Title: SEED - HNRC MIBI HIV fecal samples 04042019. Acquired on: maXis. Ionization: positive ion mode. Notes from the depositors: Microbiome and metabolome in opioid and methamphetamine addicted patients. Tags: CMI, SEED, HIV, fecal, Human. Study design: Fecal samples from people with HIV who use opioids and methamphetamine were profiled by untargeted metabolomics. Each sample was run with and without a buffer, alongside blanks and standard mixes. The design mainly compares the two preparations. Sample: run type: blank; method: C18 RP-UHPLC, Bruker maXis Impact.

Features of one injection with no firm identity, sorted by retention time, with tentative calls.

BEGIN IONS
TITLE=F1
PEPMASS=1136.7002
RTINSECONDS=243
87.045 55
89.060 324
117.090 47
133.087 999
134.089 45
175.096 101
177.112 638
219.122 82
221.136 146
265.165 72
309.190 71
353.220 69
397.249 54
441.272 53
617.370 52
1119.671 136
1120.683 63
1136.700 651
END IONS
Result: Likely formula C50H102O26 ([M+NH4]+, ion C50H106NO26+). (p = 0.80).
Structure candidates for C50H102O26 [M+NH4]+, most likely first: OCCOCCOCCOCCOCCOCCOCCOCCOCCOCCOCCOCCOCCOCCOCCOCCOCCOCCOCCOCCOCCOCCOCCOCCOCCO 46%; not listed 54%

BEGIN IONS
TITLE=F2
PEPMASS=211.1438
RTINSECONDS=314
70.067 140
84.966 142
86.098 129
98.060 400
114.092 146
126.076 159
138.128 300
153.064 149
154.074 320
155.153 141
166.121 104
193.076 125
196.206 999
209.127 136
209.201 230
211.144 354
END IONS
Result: Main product ions: 138.128 C9H16N+, 114.092 C6H12NO+, 98.060 C5H8NO+. Ion formula C11H19N2O2+; adduct and structure open. Much of the strong signal is not assigned to this ion.

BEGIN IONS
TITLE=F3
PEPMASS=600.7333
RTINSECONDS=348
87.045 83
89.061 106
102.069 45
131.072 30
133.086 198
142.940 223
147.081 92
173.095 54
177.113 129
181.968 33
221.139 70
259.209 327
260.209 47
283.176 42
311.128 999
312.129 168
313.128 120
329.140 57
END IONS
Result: By mass alone: 89.061 C4H9O2+, 87.045 C4H7O2+.

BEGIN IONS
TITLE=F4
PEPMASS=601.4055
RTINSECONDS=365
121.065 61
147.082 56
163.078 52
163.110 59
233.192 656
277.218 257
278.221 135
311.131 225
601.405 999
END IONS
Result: Candidate ion formulas, none certain: C34H58NaO7+ (score 0.12, explains 93%).

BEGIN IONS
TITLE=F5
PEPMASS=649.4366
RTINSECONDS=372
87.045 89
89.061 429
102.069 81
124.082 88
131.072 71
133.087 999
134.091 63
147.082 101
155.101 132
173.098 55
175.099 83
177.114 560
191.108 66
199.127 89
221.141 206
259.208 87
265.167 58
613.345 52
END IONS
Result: By mass alone: 89.061 C4H9O2+, 87.045 C4H7O2+.

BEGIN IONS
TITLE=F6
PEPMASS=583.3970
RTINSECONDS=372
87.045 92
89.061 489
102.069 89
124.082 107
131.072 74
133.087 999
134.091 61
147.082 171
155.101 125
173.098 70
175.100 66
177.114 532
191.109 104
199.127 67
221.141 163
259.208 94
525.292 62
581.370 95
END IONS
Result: By mass alone: 89.061 C4H9O2+, 87.045 C4H7O2+.

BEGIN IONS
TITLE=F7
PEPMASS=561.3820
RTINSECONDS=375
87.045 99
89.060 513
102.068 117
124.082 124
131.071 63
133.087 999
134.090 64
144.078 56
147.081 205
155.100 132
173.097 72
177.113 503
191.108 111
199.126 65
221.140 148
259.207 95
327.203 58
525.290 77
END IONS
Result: By mass alone: 89.060 C4H9O2+, 87.045 C4H7O2+.

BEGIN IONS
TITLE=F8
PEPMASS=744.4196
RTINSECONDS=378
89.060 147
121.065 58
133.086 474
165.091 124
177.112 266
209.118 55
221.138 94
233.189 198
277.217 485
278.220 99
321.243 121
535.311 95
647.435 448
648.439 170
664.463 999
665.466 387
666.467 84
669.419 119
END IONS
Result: Tentative composition C34H66NO14S+. (p = 0.51)

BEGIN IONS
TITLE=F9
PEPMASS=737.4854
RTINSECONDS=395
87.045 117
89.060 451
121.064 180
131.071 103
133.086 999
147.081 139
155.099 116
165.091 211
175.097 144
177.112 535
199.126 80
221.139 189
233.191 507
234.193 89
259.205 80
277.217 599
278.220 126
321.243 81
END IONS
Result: By mass alone: 89.060 C4H9O2+, 87.045 C4H7O2+.

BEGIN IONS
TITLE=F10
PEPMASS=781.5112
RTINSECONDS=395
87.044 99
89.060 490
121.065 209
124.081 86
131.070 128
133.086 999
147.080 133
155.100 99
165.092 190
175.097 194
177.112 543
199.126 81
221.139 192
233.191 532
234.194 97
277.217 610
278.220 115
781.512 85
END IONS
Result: By mass alone: 89.060 C4H9O2+, 87.044 C4H7O2+.

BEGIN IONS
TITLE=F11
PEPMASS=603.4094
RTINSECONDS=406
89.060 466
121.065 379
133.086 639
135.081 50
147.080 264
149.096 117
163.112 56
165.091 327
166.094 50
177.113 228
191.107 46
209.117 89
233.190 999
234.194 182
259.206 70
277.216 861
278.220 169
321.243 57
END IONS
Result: [M+H]+ of C32H58O10; best candidate, uncertain: Igepal CA, CC(C)(C)CC(C)(C)c1ccc(OCCOCCOCCOCCOCCOCCOCCOCCOCCO)cc1. (p = 0.55).
Structure candidates for C32H58O10 [M+H]+, most likely first: Igepal CA, CC(C)(C)CC(C)(C)c1ccc(OCCOCCOCCOCCOCCOCCOCCOCCOCCO)cc1 55%; not listed 45%

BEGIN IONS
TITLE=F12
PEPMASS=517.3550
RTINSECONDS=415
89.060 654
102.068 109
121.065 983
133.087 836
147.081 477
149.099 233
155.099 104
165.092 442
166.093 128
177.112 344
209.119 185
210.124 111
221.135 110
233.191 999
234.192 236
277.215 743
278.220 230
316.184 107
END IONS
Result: Tentative composition C28H51O8+. The selected precursor is its M+2 isotope peak. (p = 0.65)

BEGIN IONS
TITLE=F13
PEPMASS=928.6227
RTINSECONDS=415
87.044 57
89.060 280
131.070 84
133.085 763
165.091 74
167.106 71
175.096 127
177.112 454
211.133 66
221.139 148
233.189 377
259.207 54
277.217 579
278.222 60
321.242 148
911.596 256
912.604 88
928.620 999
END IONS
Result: Peaks explained: 911.596 C46H87O17+, 277.217 C18H29O2+, 233.189 C16H25O+, 89.060 C4H9O2+. Likely formula C46H86O17 ([M+NH4]+, ion C46H90NO17+). (p = 0.72).
Structure candidates for C46H86O17 [M+NH4]+, most likely first: CC(C)(C)CC(C)(C)c1ccc(OCCOCCOCCOCCOCCOCCOCCOCCOCCOCCOCCOCCOCCOCCOCCOCCO)cc1 27%; CCCCCCCCc1ccc(OCCOCCOCCOCCOCCOCCOCCOCCOCCOCCOCCOCCOCCOCCOCCOCCO)cc1 13%; not listed 60%

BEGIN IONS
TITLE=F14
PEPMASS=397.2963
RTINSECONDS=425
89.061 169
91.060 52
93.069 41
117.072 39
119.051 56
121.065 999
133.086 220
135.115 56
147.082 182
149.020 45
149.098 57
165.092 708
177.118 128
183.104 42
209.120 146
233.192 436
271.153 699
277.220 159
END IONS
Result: Tentatively nonoxynol 4, CCCCCCCCCc1ccc(OCCOCCOCCOCCO)cc1 or a related isomer (C23H40O5, [M+H]+). (p = 0.51).
Structure candidates for C23H40O5 [M+H]+, most likely first: CCCCCCC(C)(C)c1ccc(OCCOCCOCCOCCO)cc1 25%; nonoxynol 4, CCCCCCCCCc1ccc(OCCOCCOCCOCCO)cc1 19%; not listed 56%

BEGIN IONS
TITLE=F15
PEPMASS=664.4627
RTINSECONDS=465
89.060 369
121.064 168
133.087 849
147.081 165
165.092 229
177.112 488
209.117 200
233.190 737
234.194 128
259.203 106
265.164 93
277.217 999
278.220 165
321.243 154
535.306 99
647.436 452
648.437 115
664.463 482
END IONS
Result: Assigned ions: 647.436 C34H63O11+, 277.217 C18H29O2+, 233.190 C16H25O+, 209.117 C12H17O3+, 121.064 C8H9O+, 89.060 C4H9O2+. Tentatively Oxtoxynol-10, CC(C)(C)CC(C)(C)c1ccc(OCCOCCOCCOCCOCCOCCOCCOCCOCCOCCO)cc1 or a related isomer (C34H62O11, [M+NH4]+). (p = 0.50).
Structure candidates for C34H62O11 [M+NH4]+, most likely first: Oxtoxynol-10, CC(C)(C)CC(C)(C)c1ccc(OCCOCCOCCOCCOCCOCCOCCOCCOCCOCCO)cc1 29%; CCCCCCCCc1ccc(OCCOCCOCCOCCOCCOCCOCCOCCOCCOCCO)cc1 10%; CCCCCC(C)(C)c1ccc(OCCOCCOCCOCCOCCOCCOCCOCCOCCOCCO)cc1 5%; not listed 56%

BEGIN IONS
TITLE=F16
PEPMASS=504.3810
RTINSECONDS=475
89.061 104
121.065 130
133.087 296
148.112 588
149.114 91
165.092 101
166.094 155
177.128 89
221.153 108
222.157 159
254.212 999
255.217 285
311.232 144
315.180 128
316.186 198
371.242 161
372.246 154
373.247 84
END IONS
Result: By mass alone: 148.112 C10H14N+, 89.061 C4H9O2+.

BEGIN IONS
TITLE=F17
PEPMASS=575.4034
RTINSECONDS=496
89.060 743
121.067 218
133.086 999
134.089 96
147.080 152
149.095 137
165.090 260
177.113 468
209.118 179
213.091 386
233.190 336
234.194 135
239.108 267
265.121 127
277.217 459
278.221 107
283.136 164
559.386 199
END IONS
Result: By mass alone: 89.060 C4H9O2+.

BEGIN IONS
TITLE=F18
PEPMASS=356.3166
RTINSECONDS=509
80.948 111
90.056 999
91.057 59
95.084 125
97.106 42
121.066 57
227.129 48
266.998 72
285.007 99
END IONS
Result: Assigned ions: 121.066 C8H9O+, 95.084 C7H11+, 90.056 C3H8NO2+. Tentatively N-Stearoyl alanine, CCCCCCCCCCCCCCCCCC(=O)NC(C)C(=O)O or a related isomer (C21H41NO3, [M+H]+). (p = 0.58).
Structure candidates for C21H41NO3 [M+H]+, most likely first: N-Stearoyl alanine, CCCCCCCCCCCCCCCCCC(=O)NC(C)C(=O)O 39%; 2-[methyl(octadecanoyl)amino]acetic acid, CCCCCCCCCCCCCCCCCC(=O)N(C)CC(=O)O 4%; not listed 57%

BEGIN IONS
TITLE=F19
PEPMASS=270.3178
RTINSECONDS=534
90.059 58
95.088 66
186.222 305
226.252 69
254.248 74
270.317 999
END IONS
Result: Candidate ion formulas, none certain: C18H40N+ (score 0.41, explains 51%).

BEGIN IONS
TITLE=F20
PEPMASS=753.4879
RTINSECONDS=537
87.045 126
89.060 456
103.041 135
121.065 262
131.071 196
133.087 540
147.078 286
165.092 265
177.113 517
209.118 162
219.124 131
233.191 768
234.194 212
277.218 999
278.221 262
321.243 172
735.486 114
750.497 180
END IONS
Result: By mass alone: 89.060 C4H9O2+, 87.045 C4H7O2+.

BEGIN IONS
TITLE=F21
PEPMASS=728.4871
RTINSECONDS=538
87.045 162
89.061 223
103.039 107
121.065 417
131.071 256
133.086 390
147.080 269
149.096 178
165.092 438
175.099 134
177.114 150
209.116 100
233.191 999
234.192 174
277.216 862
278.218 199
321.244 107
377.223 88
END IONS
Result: By mass alone: 103.039 C4H7O3+, 89.061 C4H9O2+, 87.045 C4H7O2+.

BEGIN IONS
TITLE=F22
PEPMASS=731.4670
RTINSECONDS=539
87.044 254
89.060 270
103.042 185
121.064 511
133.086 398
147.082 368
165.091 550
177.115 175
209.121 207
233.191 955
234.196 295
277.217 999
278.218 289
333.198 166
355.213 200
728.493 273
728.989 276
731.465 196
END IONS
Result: By mass alone: 89.060 C4H9O2+, 87.044 C4H7O2+.

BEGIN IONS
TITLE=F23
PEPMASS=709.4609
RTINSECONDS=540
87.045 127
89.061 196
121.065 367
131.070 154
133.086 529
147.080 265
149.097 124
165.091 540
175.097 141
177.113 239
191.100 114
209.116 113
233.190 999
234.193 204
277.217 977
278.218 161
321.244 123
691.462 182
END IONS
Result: By mass alone: 89.061 C4H9O2+, 87.045 C4H7O2+.

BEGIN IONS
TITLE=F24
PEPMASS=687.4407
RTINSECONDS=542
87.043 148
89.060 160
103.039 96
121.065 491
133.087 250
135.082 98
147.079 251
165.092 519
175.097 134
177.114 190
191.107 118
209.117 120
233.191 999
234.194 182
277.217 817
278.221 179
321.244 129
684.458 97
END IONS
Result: By mass alone: 103.039 C4H7O3+, 89.060 C4H9O2+, 87.043 C4H7O2+.

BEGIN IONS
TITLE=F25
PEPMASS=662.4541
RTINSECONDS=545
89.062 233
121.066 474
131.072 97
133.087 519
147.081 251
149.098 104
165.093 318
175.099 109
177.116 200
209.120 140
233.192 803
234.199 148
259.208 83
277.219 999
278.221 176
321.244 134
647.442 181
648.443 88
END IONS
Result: By mass alone: 149.098 C10H13O+, 121.066 C8H9O+.
